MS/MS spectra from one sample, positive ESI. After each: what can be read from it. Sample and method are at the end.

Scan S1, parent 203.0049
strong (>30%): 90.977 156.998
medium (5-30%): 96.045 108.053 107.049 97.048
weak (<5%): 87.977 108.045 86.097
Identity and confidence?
Precursor loses CH2O2 to 156.998. Elutes at 0.8 min.

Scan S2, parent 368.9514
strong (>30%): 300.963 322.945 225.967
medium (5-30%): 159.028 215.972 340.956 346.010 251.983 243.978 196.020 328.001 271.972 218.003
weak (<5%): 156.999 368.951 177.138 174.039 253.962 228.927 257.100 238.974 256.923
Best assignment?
Reads as inorganic or metal-containing ion. Elutes at 0.8 min.

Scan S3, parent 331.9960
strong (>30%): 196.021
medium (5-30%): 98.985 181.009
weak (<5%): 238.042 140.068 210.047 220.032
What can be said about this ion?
Ranked ion formulas (unconfirmed): C9H12NNaO7PS+ 0.13. Elutes at 0.8 min.

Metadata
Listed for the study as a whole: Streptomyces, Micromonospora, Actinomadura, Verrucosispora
Mass spectrometer: Q Exactive
Material: bacterial culture crude extract
Time: 7 days
Extract: ethyl acetate
Medium: medium A1
Strain: PTE-012
Method: Q Exactive, C18, positive mode
Study: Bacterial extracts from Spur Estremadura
Tags: Spur Estremadura, Bacteria, Marine bacteria
Accession: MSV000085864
